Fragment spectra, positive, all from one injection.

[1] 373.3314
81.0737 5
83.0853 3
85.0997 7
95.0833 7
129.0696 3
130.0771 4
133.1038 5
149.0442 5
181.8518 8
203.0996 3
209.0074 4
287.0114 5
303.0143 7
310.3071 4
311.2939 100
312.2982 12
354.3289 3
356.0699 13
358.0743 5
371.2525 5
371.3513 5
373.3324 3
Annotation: Ion C22H45O4+, likely [M+H]+ of C22H44O4; structure open. This scan alone may not settle the call. Confidence 0.83. Elutes at 493 s.
Annotated peaks: 311.2939 C20H39O2+; 373.3324 C22H45O4+ precursor
Ranked candidates for C22H44O4 [M+H]+: 2-(2-hydroxyethoxy)ethyl octadecanoate, CCCCCCCCCCCCCCCCCC(=O)OCCOCCO, p=0.31; 2-(2-hydroxyethoxy)ethyl 16-methylheptadecanoate, CC(C)CCCCCCCCCCCCCCC(=O)OCCOCCO, p=0.06; 2-(2-hydroxyethoxy)ethyl 2-octyldecanoate, CCCCCCCCC(CCCCCCCC)C(=O)OCCOCCO, p=0.05; not listed, p=0.58

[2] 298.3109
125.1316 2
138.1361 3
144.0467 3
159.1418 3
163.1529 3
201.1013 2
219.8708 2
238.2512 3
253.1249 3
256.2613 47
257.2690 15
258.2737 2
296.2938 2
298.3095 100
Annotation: Ion formula C19H40NO+; adduct and structure open. This scan alone may not settle the call. Elutes at 476 s.

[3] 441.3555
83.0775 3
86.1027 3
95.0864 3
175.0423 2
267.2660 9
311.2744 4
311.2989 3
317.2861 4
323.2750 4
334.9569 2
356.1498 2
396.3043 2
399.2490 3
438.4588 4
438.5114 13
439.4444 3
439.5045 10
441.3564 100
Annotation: Tentative composition C26H49O5+. This scan alone may not settle the call. Elutes at 477 s.

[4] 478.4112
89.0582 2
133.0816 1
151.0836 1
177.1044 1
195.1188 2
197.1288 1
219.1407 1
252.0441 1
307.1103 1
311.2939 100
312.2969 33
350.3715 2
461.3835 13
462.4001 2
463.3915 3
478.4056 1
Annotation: Ion formula C26H56NO6+; adduct and structure open. Some main peaks are unassigned, so the spectrum may be mixed. Elutes at 489 s.

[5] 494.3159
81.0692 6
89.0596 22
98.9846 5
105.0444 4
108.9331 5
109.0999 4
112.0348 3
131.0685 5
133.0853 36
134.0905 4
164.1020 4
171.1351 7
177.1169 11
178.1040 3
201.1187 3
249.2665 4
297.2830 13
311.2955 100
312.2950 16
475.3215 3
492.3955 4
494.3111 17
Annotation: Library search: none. No formula scored well. Fragments with one fitting formula: 89.0596 C4H9O2+, 81.0692 C6H9+. Elutes at 472 s.

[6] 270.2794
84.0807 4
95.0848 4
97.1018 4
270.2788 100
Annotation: Ion C17H36NO+, likely [M+H]+ of C17H35NO; structure open. Confidence 0.89. Elutes at 488 s.
Annotated peaks: 84.0807 C5H10N+; 95.0848 C7H11+; 97.1018 C7H13+; 270.2788 C17H36NO+ precursor
Ranked candidates for C17H35NO [M+H]+: 1-deoxymethyl-3-dehydrosphinganine, CCCCCCCCCCCCCCCC(=O)CN, p=0.15; 1-aminoheptadec-3-en-2-ol, CCCCCCCCCCCCCC=CC(O)CN, p=0.05; not listed, p=0.80

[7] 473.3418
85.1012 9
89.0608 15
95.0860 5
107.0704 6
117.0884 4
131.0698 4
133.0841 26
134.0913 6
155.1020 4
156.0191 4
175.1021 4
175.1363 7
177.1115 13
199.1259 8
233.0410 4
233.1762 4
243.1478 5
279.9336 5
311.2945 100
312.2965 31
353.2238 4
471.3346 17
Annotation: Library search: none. No formula scored well. Fragments with one fitting formula: 107.0704 C4H11O3+, 95.0860 C7H11+, 85.1012 C6H13+. Elutes at 476 s.

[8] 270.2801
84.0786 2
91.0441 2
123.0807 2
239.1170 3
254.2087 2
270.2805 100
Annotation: Tentative composition C17H36NO+. This scan alone may not settle the call. Elutes at 492 s.

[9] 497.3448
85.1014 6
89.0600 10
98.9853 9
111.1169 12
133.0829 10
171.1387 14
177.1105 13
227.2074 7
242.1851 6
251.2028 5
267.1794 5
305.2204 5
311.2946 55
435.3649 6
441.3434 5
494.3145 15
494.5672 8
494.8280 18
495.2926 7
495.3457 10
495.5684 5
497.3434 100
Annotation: Tentative composition C28H49O7+. This scan alone may not settle the call. Elutes at 471 s.

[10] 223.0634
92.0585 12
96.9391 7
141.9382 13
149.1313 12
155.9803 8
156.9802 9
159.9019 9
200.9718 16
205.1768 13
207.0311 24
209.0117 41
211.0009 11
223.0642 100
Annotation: Tentative composition C9H19S3+. This scan alone may not settle the call. Elutes at 488 s.

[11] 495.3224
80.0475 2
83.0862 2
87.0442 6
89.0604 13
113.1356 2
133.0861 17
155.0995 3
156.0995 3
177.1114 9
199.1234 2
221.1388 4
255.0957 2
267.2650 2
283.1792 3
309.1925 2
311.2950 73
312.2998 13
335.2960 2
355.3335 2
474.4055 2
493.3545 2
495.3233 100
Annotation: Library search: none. No formula scored well. Fragments with one fitting formula: 133.0861 C6H13O3+, 89.0604 C4H9O2+, 87.0442 C4H7O2+. Elutes at 475 s.

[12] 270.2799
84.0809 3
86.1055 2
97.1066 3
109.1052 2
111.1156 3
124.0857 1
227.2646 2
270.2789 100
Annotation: Tentative composition C17H36NO+. Elutes at 492 s.

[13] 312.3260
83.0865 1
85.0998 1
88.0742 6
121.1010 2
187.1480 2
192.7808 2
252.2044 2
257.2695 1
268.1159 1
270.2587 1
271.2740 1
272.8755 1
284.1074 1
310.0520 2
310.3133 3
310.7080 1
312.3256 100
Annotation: Ion C20H42NO+, likely [M+H]+ of C20H41NO; structure open. Elutes at 483 s.

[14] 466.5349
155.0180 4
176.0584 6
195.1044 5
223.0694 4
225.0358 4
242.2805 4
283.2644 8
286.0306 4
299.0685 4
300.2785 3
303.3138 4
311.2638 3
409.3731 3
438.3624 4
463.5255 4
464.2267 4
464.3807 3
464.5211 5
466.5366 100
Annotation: Tentative composition C32H68N+. This scan alone may not settle the call. Elutes at 485 s.

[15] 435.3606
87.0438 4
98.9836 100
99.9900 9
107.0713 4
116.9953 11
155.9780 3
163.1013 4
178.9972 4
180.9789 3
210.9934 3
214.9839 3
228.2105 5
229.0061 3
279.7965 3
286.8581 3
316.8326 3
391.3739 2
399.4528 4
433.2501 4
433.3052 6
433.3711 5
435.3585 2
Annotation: Tentatively Tris(2-ethylhexyl)phosphate, CCCCC(CC)COP(=O)(OCC(CC)CCCC)OCC(CC)CCCC (C24H51O4P, [M+H]+). Confidence 0.64. Elutes at 470 s.
Annotated peaks: 98.9836 H4O4P+; 435.3585 C24H52O4P+ precursor
Ranked candidates for C24H51O4P [M+H]+: Tris(2-ethylhexyl)phosphate, CCCCC(CC)COP(=O)(OCC(CC)CCCC)OCC(CC)CCCC, p=0.64; dodecyl dihexyl phosphate, CCCCCCCCCCCCOP(=O)(OCCCCCC)OCCCCCC, p=0.05; not listed, p=0.31

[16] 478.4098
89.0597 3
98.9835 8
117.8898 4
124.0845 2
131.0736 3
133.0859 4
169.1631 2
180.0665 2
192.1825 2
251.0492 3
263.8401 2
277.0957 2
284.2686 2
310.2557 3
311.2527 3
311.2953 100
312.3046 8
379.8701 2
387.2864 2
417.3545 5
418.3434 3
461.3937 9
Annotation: Tentative composition C26H56NO6+. This scan alone may not settle the call. Some main peaks are unassigned, so the spectrum may be mixed. Elutes at 491 s.

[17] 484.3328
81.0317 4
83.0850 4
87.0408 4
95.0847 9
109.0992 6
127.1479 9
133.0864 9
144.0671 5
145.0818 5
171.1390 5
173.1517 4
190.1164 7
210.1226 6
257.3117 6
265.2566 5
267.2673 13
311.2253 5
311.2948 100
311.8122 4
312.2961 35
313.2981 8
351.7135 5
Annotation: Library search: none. No formula scored well. Fragments with one fitting formula: 133.0864 C6H13O3+, 127.1479 C9H19+, 95.0847 C7H11+. Elutes at 474 s.

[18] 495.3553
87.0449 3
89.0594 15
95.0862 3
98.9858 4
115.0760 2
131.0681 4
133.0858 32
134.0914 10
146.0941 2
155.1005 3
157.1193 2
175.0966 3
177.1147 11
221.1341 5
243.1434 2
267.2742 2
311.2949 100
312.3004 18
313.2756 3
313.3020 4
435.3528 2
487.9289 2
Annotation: Tentative composition C24H52N2O6P+. This scan alone may not settle the call. Confidence 0.81. Elutes at 473 s.
Annotated peaks: 311.2949 C20H39O2+

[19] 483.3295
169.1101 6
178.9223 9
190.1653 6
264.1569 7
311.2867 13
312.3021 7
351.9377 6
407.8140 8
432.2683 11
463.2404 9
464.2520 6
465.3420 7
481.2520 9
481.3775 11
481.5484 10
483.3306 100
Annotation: Tentative composition C25H48NaO7+. This ion alone may not settle the call. Elutes at 479 s.

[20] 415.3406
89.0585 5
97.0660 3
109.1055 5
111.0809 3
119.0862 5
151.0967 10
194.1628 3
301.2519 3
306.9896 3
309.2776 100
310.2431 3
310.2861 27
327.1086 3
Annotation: Tentatively 2-[2-(2-hydroxyethoxy)ethoxy]ethyl (Z)-octadec-9-enoate, CCCCCCCCC=CCCCCCCCC(=O)OCCOCCOCCO or a related isomer (C24H46O5, [M+H]+). Likely class: Fatty Acyls. Confidence 0.64. Elutes at 463 s.
Annotated peaks: 119.0862 C9H11+; 151.0967 C6H15O4+; 309.2776 C20H37O2+
Ranked candidates for C24H46O5 [M+H]+: 2-[2-(2-hydroxyethoxy)ethoxy]ethyl (Z)-octadec-9-enoate, CCCCCCCCC=CCCCCCCCC(=O)OCCOCCOCCO, p=0.64; not listed, p=0.36

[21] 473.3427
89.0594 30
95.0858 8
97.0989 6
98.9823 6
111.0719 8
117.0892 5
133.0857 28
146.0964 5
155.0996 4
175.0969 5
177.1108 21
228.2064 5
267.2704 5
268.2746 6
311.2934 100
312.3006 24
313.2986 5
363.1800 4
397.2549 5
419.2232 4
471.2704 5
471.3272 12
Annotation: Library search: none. No formula scored well. Fragments with one fitting formula: 95.0858 C7H11+, 89.0594 C4H9O2+. Elutes at 474 s.

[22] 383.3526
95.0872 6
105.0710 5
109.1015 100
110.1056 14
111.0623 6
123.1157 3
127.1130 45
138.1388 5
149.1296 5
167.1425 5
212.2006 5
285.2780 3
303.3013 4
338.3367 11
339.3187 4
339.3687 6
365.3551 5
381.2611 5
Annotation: Ion C24H47O3+, likely [M+H]+ of C24H46O3; structure open. This scan alone may not settle the call. Confidence 0.76. Elutes at 469 s.
Annotated peaks: 109.1015 C8H13+; 167.1425 C11H19O+

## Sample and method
Organism: Homo sapiens
Mass spectrometer: maXis
Study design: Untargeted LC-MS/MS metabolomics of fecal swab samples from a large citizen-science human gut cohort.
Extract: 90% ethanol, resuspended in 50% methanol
Clinical group: unhealthy (not otherwise specified)
Material: feces
Dataset: AmericanGut3K dataset
